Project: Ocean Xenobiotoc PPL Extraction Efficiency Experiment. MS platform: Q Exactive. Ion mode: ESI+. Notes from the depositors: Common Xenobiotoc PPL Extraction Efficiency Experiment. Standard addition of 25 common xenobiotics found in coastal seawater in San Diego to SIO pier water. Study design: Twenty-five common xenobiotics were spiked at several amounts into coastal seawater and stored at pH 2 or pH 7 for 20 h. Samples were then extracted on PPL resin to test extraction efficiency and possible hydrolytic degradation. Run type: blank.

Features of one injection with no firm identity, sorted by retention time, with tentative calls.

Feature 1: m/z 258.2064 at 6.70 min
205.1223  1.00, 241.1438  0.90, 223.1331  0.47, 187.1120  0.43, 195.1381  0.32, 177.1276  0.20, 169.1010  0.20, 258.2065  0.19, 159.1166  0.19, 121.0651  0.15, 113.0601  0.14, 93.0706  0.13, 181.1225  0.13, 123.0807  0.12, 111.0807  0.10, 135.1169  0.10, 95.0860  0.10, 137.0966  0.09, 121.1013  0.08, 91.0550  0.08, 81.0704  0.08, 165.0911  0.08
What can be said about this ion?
Ion C14H28NO3+, likely [M+NH4]+ of C14H24O3; structure open. Much of the strong signal is not assigned to this ion.

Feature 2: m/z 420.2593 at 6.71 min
121.0651  1.00 = C8H9O+ (piece *CCOc1ccccc1), 89.0603  0.59 = C4H9O2+ (piece *CCOCCO), 165.0912  0.48 = C10H13O2+ (piece *CCOCCOc1ccccc1), 133.0861  0.40 = C6H13O3+ (piece *CCOCCOCCO), 209.1177  0.17 = C12H17O3+ (piece *CCOCCOCCOc1ccccc1), 93.0704  0.16 = C7H9+, 403.2321  0.16, 123.0804  0.10, 97.0654  0.10 = C6H9O+, 87.0448  0.09 = C4H7O2+, 147.0806  0.09 = C10H11O+, 95.0498  0.08 = C6H7O+ (piece *Oc1ccccc1), 177.1126  0.07 = C8H17O4+ (piece *CCOCCOCCOCCO), 91.0549  0.07 = C7H7+, 209.0002  0.06, 99.0444  0.05 = C5H7O2+, 113.0600  0.05 = C6H9O2+, 103.0547  0.04 = C8H7+, 111.0807  0.04 = C7H11O+, 139.0756  0.04 = C8H11O2+ (piece *OCCOc1ccccc1)
Which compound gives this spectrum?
Likely OCCOCCOCCOCCOCCOCCOCCOc1ccccc1 (C20H34O8, [M+NH4]+). Likely class: Phenol ethers. Confidence 0.77.
Candidates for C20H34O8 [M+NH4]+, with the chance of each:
- OCCOCCOCCOCCOCCOCCOCCOc1ccccc1 77%
- none of these 23%

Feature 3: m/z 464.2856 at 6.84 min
121.0650  1.00 = C8H9O+, 89.0602  0.73 = C4H9O2+, 165.0913  0.47 = C10H13O2+, 133.0861  0.42 = C6H13O3+, 93.0704  0.21 = C7H9+, 87.0448  0.18 = C4H7O2+, 209.1172  0.16 = C12H17O3+, 123.0808  0.16, 97.0654  0.12 = C6H9O+, 177.1128  0.12 = C8H17O4+, 147.0806  0.12 = C10H11O+, 95.0498  0.12 = C6H7O+, 447.2578  0.10, 91.0546  0.09 = C7H7+, 101.0603  0.06 = C5H9O2+, 103.0549  0.06 = C8H7+, 119.0485  0.06 = C8H7O+, 115.0759  0.06 = C6H11O2+, 109.0655  0.06 = C7H9O+, 292.9324  0.05, 99.0444  0.05 = C5H7O2+, 191.1075  0.05 = C12H15O2+
Which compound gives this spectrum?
[M+NH4]+ of C22H38O9; best candidate, uncertain: OCCOCCOCCOCCOCCOCCOCCOCCOc1ccccc1. Likely class: Phenol ethers. Confidence 0.66.
Candidates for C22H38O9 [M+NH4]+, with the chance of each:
- OCCOCCOCCOCCOCCOCCOCCOCCOc1ccccc1 66%
- none of these 34%

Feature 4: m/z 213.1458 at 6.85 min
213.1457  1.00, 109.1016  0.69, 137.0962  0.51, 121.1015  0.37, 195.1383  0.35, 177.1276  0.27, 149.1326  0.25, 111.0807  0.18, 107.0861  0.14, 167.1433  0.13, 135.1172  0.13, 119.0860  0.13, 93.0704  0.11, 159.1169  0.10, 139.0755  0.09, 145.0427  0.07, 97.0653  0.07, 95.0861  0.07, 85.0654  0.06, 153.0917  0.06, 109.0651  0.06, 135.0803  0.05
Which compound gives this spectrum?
Candidate ion formulas, none certain: C10H22NaO3+ 0.12.

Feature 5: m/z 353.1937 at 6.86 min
353.1937  1.00 = C17H30NaO6+ precursor, 181.0836  0.58 = C8H14NaO3+, 179.1044  0.51 = C9H16NaO2+, 223.0940  0.47 = C10H16NaO4+, 123.0420  0.29 = C5H8NaO2+, 235.1305  0.29 = C12H20NaO3+, 295.1523  0.16 = C14H24NaO5+ (loss of C3H6O), 221.1150  0.12 = C11H18NaO3+, 123.0807  0.10, 195.0998  0.08 = C9H16NaO3+, 293.1711  0.07, 279.1565  0.07 = C14H24NaO4+ (loss of C3H6O2), 163.0733  0.06 = C8H12NaO2+, 137.0575  0.06 = C6H10NaO2+, 177.0899  0.03 = C9H14NaO2+, 138.0661  0.03, 237.1101  0.03 = C11H18NaO4+, 137.0965  0.03 = C9H13O+, 175.1108  0.03 = C10H16NaO+, 109.0652  0.03 = C7H9O+, 97.0654  0.03 = C6H9O+, 335.1839  0.02 = C17H28NaO5+ (loss of H2O)
Identity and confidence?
Ion C17H30NaO6+, likely [M+Na]+ of C17H30O6; structure open. Confidence 0.89.

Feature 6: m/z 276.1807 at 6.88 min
97.0653  1.00 = C6H9O+, 143.0706  0.31 = C7H11O3+, 99.9876  0.23, 211.9843  0.23, 235.1310  0.20, 259.1182  0.17, 184.9859  0.15, 199.0969  0.15 = C10H15O4+ (loss of C3H11NO), 125.0599  0.15 = C7H9O2+, 168.9910  0.14, 117.9979  0.14, 95.0861  0.12 = C7H11+, 188.9692  0.07, 115.0762  0.07 = C6H11O2+, 85.0655  0.07 = C5H9O+, 215.8385  0.07, 241.0168  0.07, 206.9800  0.06, 125.0964  0.06 = C8H13O+, 191.0941  0.06, 267.2658  0.06, 145.1211  0.06
What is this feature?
Ion formula probably C13H26NO5+. Confidence 0.75.

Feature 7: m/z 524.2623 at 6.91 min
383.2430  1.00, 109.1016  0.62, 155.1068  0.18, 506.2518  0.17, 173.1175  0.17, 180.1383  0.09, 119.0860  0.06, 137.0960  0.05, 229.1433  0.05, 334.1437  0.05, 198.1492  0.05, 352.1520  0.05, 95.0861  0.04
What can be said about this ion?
Candidate ion formulas, none certain: C23H43NO10P+ 0.54; C28H39NNaO7+ 0.39. Assuming C23H43NO10P+: peaks explained: 506.2518 C23H41NO9P+, 383.2430 C21H35O6+, 352.1520 C14H27NO7P+, 334.1437 C14H25NO6P+, 229.1433 C12H21O4+, 198.1492 C11H20NO2+, 180.1383 C11H18NO+, 173.1175 C9H17O3+, 155.1068 C9H15O2+, 137.0960 C9H13O+, 119.0860 C9H11+, 109.1016 C8H13+, 95.0861 C7H11+. Precursor loses C2H8NO4P to 383.2430.

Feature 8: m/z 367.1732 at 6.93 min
367.1720  1.00 = C17H28NaO7+ precursor, 307.1521  0.37 = C15H24NaO5+ (loss of C2H4O2), 237.1103  0.34 = C11H18NaO4+, 123.0417  0.24 = C5H8NaO2+, 123.0811  0.18, 137.0588  0.15, 181.0851  0.12 = C8H14NaO3+, 139.0753  0.11 = C8H11O2+, 95.0862  0.10 = C7H11+, 193.0840  0.09 = C9H14NaO3+, 309.1677  0.09 = C15H26NaO5+ (loss of C2H2O2), 309.1310  0.08 = C14H22NaO6+ (loss of C3H6O), 111.0812  0.08 = C7H11O+, 279.1562  0.08, 251.1274  0.08, 179.0683  0.08 = C8H12NaO3+, 231.0986  0.08, 293.1379  0.07 = C14H22NaO5+ (loss of C3H6O2), 163.0739  0.07 = C8H12NaO2+, 165.0906  0.07 = C10H13O2+, 121.0632  0.07 = C6H10NaO+, 109.1016  0.07 = C8H13+
What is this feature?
Ion formula probably C17H28NaO7+. This scan alone may not settle the call. Confidence 0.66.

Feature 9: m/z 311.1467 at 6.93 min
251.1256  1.00 = C12H20NaO4+ (loss of C2H4O2), 311.1468  0.85 = C14H24NaO6+ precursor, 123.0808  0.40, 97.0652  0.25 = C6H9O+, 223.1297  0.21, 139.0754  0.17 = C8H11O2+, 137.0966  0.16 = C9H13O+, 109.1015  0.13 = C8H13+, 179.1071  0.13 = C11H15O2+, 121.1016  0.13 = C9H13+, 111.0809  0.12 = C7H11O+, 135.0806  0.11 = C9H11O+, 165.0908  0.11 = C10H13O2+, 155.1073  0.10 = C9H15O2+, 95.0861  0.10 = C7H11+, 109.0651  0.10 = C7H9O+, 123.0425  0.10 = C5H8NaO2+, 125.0967  0.10 = C8H13O+, 293.1740  0.10, 177.0899  0.10 = C9H14NaO2+, 107.0860  0.10 = C8H11+, 149.0962  0.09 = C10H13O+
Which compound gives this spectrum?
Ion formula probably C14H24NaO6+. Confidence 0.84.

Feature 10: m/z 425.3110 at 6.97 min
117.0914  1.00 = C6H13O2+, 175.1330  0.28 = C9H19O3+, 115.0758  0.10 = C6H11O2+, 90.9773  0.09, 123.0421  0.09, 220.9339  0.09, 233.1746  0.08 = C12H25O4+, 181.0843  0.05, 288.9229  0.05, 123.0810  0.05, 351.1783  0.04, 365.1946  0.04, 99.0810  0.04 = C6H11O+, 197.0790  0.04, 237.1101  0.04
What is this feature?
Likely PPG (7), CC(O)COC(C)COC(C)COC(C)COC(C)COC(C)COC(C)CO or a close isomer (C21H44O8, [M+H]+). Likely class: Organooxygen compounds. Confidence 0.81.
Candidates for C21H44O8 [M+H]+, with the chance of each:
- PPG (7), CC(O)COC(C)COC(C)COC(C)COC(C)COC(C)COC(C)CO 50%
- none of these 50%

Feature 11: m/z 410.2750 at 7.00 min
133.0860  1.00 = C6H13O3+, 89.0602  0.90 = C4H9O2+, 199.1331  0.59 = C11H19O3+, 229.1444  0.28, 172.1340  0.14 = C9H18NO2+, 87.0448  0.13 = C4H7O2+, 123.0812  0.11, 109.1018  0.09 = C8H13+, 95.0864  0.09 = C7H11+, 177.1123  0.08 = C8H17O4+, 97.0654  0.08 = C6H9O+, 121.1020  0.08 = C9H13+, 85.9066  0.07, 221.1387  0.07 = C10H21O5+, 113.0605  0.07 = C6H9O2+, 135.0807  0.06 = C9H11O+, 95.9984  0.06, 77.9936  0.05
Best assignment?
Ion formula probably C19H40NO8+. Confidence 0.67.

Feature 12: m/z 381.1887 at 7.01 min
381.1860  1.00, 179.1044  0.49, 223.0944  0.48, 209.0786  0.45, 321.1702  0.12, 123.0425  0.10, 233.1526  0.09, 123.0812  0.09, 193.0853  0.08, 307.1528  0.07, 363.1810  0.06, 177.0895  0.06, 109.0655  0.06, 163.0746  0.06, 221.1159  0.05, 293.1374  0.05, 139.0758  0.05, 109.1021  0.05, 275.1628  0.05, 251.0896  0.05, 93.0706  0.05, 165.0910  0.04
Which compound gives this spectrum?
Candidate ion formulas, none certain: C18H30NaO7+ 0.35. Low-mass fragments fit 109.1021 C8H13+, 109.0655 C7H9O+, 93.0706 C7H9+.

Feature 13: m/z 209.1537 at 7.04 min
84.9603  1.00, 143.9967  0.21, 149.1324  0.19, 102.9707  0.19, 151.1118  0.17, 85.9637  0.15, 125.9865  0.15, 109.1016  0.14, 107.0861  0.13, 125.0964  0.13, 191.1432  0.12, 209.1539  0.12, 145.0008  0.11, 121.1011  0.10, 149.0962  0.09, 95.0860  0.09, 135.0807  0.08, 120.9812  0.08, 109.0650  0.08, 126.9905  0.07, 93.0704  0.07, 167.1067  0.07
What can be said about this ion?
Ion formula C13H21O2+; adduct and structure open. This scan alone may not settle the call. Much of the strong signal is not assigned to this ion.

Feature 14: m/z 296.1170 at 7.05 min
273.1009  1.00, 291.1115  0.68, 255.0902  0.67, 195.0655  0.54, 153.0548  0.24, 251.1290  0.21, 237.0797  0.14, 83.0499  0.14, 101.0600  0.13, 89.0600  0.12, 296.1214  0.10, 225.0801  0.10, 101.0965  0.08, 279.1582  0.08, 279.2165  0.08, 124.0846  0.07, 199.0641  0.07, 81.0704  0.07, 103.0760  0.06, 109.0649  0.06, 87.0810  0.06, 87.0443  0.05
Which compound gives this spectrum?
Low-mass fragments fit 109.0649 C7H9O+, 103.0760 C5H11O2+, 101.0965 C6H13O+, 101.0600 C5H9O2+, 89.0600 C4H9O2+, 87.0810 C5H11O+, 87.0443 C4H7O2+, 83.0499 C5H7O+, 81.0704 C6H9+.

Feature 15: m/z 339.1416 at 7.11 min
209.0785  1.00 = C9H14NaO4+, 137.0576  0.73 = C6H10NaO2+, 123.0807  0.53, 123.0418  0.42 = C5H8NaO2+, 121.0627  0.33 = C6H10NaO+, 265.1047  0.29 = C12H18NaO5+ (loss of C3H6O2), 339.1410  0.26 = C15H24NaO7+ precursor, 165.0910  0.12 = C10H13O2+, 121.1012  0.10 = C9H13+, 165.0529  0.10 = C7H10NaO3+, 109.0654  0.09 = C7H9O+, 109.1018  0.08 = C8H13+, 163.1120  0.08 = C11H15O+, 181.0845  0.08 = C8H14NaO3+, 95.0859  0.08 = C7H11+, 164.0810  0.08, 113.0599  0.07 = C6H9O2+, 97.0651  0.07 = C6H9O+, 99.0448  0.06 = C5H7O2+, 251.1253  0.06 = C12H20NaO4+ (loss of C3H4O3), 321.2047  0.06, 321.1697  0.06
What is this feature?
Ion C15H24NaO7+, likely [M+Na]+ of C15H24O7; structure open. Confidence 0.88.

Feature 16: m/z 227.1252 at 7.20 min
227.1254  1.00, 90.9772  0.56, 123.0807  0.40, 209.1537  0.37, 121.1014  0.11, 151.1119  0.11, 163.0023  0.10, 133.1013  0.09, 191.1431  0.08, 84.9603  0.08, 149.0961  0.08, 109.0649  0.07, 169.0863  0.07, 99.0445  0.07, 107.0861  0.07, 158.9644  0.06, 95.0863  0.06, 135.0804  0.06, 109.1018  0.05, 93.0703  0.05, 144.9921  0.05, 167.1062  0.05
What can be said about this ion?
Ion formula probably C10H20NaO4+. This scan alone may not settle the call.

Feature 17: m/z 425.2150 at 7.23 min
425.2144  1.00 = C20H34NaO8+ precursor, 220.9345  0.56, 123.0419  0.49 = C5H8NaO2+, 90.9772  0.45, 181.0838  0.36 = C8H14NaO3+, 288.9225  0.20, 295.1526  0.19 = C14H24NaO5+, 237.1108  0.17 = C11H18NaO4+, 123.0811  0.16, 117.0913  0.15 = C6H13O2+, 365.1956  0.15 = C18H30NaO6+ (loss of C2H4O2), 99.0810  0.13 = C6H11O+, 193.0837  0.13 = C9H14NaO3+, 137.0581  0.11 = C6H10NaO2+, 251.1257  0.11 = C12H20NaO4+, 351.1787  0.09 = C17H28NaO6+ (loss of C3H6O2), 223.0944  0.09 = C10H16NaO4+, 195.0998  0.09 = C9H16NaO3+, 177.0894  0.09 = C9H14NaO2+, 179.0689  0.08 = C8H12NaO3+, 163.0736  0.08 = C8H12NaO2+, 197.0785  0.08 = C8H14NaO4+
Annotation?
Ion C20H34NaO8+, likely [M+Na]+ of C20H34O8; structure open. Confidence 0.89.

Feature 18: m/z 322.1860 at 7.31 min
99.0445  1.00 = C5H7O2+, 111.0808  1.00 = C7H11O+, 95.0860  0.70 = C7H11+, 113.0601  0.58 = C6H9O2+, 83.0498  0.35 = C5H7O+, 97.0653  0.32 = C6H9O+, 93.0704  0.32 = C7H9+, 85.0653  0.30 = C5H9O+, 95.0497  0.19 = C6H7O+, 243.1589  0.16 = C13H23O4+ (loss of CH5NO3), 101.0604  0.15 = C5H9O2+, 75.0448  0.14 = C3H7O2+, 287.1864  0.12, 91.0549  0.09 = C7H7+, 85.0291  0.08 = C4H5O2+, 81.0705  0.06 = C6H9+, 137.0966  0.06 = C9H13O+, 155.1074  0.06 = C9H15O2+, 123.0809  0.05, 115.0757  0.05 = C6H11O2+, 155.1439  0.04 = C10H19O+, 79.0550  0.04 = C6H7+
Which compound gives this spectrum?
Ion C14H28NO7+, likely [M+NH4]+ of C14H24O7; structure open. Confidence 0.75.

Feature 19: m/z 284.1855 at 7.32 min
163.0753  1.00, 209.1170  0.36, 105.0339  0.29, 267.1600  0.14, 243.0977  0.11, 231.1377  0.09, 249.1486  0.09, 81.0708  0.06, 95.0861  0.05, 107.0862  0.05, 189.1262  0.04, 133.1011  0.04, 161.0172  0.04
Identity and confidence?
Ion formula C15H26NO4+; adduct and structure open. This scan alone may not settle the call. Much of the strong signal is not assigned to this ion.

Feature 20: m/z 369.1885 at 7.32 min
369.1882  1.00 = C17H30NaO7+ precursor, 181.0834  0.27 = C8H14NaO3+, 123.0418  0.27 = C5H8NaO2+, 179.1050  0.27 = C9H16NaO2+, 197.0784  0.24 = C8H14NaO4+, 309.1661  0.23, 123.0804  0.23, 97.0654  0.22 = C6H9O+, 135.0807  0.17 = C9H11O+, 141.0659  0.13, 237.1091  0.12, 295.1519  0.12 = C14H24NaO5+ (loss of C3H6O2), 139.0755  0.12 = C8H11O2+, 101.0603  0.11 = C5H9O2+, 223.0940  0.11 = C10H16NaO4+, 107.0860  0.11 = C8H11+, 239.0880  0.10, 95.0862  0.10 = C7H11+, 99.0446  0.10 = C5H7O2+, 235.1293  0.09, 113.0606  0.09 = C6H9O2+, 177.0887  0.09 = C9H14NaO2+
Which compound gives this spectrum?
Ion C17H30NaO7+, likely [M+Na]+ of C17H30O7; structure open. This scan alone may not settle the call. Confidence 0.79.

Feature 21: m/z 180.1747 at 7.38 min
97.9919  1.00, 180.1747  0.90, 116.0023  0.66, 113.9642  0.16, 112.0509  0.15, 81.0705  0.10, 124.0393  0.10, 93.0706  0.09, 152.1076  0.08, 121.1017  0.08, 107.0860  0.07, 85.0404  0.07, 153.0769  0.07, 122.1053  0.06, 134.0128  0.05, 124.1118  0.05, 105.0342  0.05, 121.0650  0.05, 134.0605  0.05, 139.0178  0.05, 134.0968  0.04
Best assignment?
Ion formula probably C12H22N+. May be an in-source fragment. Much of the strong signal is not assigned to this ion.

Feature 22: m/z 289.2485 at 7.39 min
226.1803  1.00 = C13H24NO2+ (loss of C2H9NO), 90.9772  0.21, 180.1748  0.12 = C12H22N+, 220.9346  0.06, 208.1694  0.06 = C13H22NO+ (loss of C2H11NO2), 244.1909  0.05 = C13H26NO3+ (loss of C2H7N), 163.1485  0.05 = C12H19+
Best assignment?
Ion formula probably C15H33N2O3+. Confidence 0.61.
